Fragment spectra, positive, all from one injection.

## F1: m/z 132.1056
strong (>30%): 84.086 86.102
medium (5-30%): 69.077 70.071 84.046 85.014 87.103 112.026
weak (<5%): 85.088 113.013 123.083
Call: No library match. No formula scored well. Mass differences fit CH2O2 to 86.102. Retention time: 0.4 min.

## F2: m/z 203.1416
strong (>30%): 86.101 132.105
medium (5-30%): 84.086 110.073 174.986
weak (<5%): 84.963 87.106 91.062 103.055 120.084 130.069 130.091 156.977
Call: Best ion formula, uncertain: C9H19N2O3+. Much of the strong signal is not assigned to this ion. Retention time: 1.0 min.

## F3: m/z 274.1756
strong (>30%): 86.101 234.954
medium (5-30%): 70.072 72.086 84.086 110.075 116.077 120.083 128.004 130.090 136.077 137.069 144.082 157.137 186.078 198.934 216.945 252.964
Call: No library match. No formula scored well. Retention time: 1.1 min.

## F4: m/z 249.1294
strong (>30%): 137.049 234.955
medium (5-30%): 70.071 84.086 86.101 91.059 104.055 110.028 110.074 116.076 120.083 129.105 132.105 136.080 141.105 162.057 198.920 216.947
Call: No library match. No formula scored well. Retention time: 1.2 min.

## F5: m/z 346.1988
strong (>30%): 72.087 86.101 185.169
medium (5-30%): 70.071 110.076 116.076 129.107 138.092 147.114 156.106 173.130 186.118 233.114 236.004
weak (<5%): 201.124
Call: The ion is C15H28N3O6+. This scan alone may not settle the call. Much of the strong signal is not assigned to this ion. Retention time: 1.5 min.

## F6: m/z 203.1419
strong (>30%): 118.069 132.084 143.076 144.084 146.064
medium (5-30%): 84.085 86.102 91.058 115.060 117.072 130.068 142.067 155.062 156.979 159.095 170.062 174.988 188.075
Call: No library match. No formula scored well. Retention time: 1.5 min.

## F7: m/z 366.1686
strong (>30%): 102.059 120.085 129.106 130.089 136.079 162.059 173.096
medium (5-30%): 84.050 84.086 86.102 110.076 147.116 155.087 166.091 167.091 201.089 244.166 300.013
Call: Best ion formula, uncertain: C17H24N3O6+. This scan alone may not settle the call. Much of the strong signal is not assigned to this ion. Retention time: 2.8 min.

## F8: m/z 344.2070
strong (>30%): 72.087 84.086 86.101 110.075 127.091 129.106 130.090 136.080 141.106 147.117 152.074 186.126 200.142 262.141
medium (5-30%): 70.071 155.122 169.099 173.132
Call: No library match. No formula scored well. Retention time: 2.8 min.

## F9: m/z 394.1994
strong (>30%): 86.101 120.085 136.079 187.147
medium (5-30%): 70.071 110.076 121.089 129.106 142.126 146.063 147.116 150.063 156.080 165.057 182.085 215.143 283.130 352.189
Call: Best ion formula, uncertain: C19H28N3O6+. This scan alone may not settle the call. Much of the strong signal is not assigned to this ion. Retention time: 3.0 min.

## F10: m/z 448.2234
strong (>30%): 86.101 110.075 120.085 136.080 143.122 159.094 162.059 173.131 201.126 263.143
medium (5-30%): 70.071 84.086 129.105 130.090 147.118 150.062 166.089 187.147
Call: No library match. No formula scored well. Retention time: 3.1 min.

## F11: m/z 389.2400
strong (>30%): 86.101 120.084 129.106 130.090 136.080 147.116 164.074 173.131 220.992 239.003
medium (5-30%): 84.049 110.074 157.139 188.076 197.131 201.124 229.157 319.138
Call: Best ion formula, uncertain: C17H33N4O6+. Much of the strong signal is not assigned to this ion. Retention time: 3.3 min.

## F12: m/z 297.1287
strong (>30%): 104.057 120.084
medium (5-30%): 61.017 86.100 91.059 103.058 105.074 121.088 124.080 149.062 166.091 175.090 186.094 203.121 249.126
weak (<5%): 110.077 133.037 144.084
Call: [M+H]+ of C14H20N2O3S; probably H-Met-Phe-OH, CSCCC(N)C(=O)NC(Cc1ccccc1)C(=O)O or a near isomer. Retention time: 3.5 min.
Peaks: 249.126: C13H17N2O3+ loss of CH4S | 203.121: C12H15N2O+ loss of C2H6O2S | 186.094: C12H12NO+ loss of C2H9NO2S | 166.091: C6H16NO2S+ loss of C8H5NO | 149.062: C9H9O2+ loss of C5H12N2OS | 120.084: C5H14NS+ loss of C9H7NO3 | 105.074: C5H13S+ loss of C9H8N2O3 | 103.058: C5H11S+ loss of C9H10N2O3 | 91.059: C4H11S+
Candidates for C14H20N2O3S [M+H]+, with the chance of each: H-Met-Phe-OH, CSCCC(N)C(=O)NC(Cc1ccccc1)C(=O)O: 0.46 | something else: 0.54

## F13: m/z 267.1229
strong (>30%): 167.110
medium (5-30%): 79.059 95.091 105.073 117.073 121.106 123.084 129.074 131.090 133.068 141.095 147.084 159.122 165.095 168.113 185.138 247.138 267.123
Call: Best ion formula, uncertain: C12H20NaO5+. The call may need more than this one scan. Much of the strong signal is not assigned to this ion. Retention time: 3.9 min.

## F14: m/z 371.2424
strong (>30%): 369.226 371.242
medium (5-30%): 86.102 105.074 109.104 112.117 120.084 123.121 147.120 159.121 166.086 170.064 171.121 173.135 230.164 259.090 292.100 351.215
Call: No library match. No formula scored well. Retention time: 4.2 min.

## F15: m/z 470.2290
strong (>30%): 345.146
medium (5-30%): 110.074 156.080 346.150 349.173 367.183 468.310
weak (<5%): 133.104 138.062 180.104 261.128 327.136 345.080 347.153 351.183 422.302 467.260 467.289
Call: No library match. Candidate ion formulas, none certain: C25H32N3O6+ 0.14. Retention time: 4.5 min.

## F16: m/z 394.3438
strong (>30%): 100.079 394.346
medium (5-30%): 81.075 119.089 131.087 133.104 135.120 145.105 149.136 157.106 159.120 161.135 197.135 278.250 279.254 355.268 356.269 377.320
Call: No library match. No formula scored well. Mass differences fit NH3 to 377.320. Retention time: 5.4 min.

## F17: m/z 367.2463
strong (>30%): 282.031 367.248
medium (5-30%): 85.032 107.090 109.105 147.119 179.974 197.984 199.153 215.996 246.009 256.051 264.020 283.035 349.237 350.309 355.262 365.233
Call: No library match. No formula scored well. Mass differences fit H2O to 349.237. Retention time: 6.0 min.

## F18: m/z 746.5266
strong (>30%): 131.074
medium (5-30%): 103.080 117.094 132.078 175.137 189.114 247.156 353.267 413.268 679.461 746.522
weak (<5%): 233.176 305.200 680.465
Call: Best ion formula, uncertain: C36H76NO14+. Retention time: 6.4 min.
Peaks: 247.156: C12H23O5+ | 233.176: C12H25O4+ | 189.114: C9H17O4+

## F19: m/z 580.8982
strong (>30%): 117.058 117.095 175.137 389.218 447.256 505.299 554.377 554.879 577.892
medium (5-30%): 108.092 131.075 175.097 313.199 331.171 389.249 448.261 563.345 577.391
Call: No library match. No formula scored well. Retention time: 7.9 min.

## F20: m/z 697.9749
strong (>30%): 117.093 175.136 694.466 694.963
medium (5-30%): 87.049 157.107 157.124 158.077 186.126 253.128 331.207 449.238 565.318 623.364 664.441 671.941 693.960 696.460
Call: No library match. No formula scored well. Retention time: 7.9 min.

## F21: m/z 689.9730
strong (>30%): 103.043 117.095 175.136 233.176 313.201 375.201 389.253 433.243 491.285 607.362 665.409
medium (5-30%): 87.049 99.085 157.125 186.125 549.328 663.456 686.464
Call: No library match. No formula scored well. Retention time: 8.4 min.

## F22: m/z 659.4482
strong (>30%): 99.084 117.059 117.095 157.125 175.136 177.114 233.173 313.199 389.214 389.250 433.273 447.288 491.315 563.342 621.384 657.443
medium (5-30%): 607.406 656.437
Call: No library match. No formula scored well. Retention time: 8.5 min.

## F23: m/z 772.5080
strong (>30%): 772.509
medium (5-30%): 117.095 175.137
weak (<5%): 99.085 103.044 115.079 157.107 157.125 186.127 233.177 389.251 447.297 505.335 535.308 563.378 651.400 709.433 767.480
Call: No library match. No formula scored well. Retention time: 8.7 min.

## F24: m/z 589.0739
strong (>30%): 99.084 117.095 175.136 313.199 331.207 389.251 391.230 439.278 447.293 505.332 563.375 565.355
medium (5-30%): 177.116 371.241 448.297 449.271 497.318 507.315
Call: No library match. No formula scored well. Retention time: 9.3 min.

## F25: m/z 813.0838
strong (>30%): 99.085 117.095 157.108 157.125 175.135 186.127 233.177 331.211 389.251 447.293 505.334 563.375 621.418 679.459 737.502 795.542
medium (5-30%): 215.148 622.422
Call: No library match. No formula scored well. Retention time: 9.7 min.

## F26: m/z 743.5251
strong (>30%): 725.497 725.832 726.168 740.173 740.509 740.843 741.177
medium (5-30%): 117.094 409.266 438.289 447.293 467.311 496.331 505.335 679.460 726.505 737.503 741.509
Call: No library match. No formula scored well. Mass differences fit NH3 to 726.505. Retention time: 11.9 min.

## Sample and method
Source: Mus musculus
Instrument: impact
Sample metadata: health: Chagas disease (infected); method: LC-MS C18 positive ESI, maXis Impact; extract: 50% methanol; material: feces; infection phase: post; latitude and longitude as deposited: 32.84 N, 117.26 W; treatment: Trypanosoma cruzi infection (CL+Luc); time: day 28 post-infection
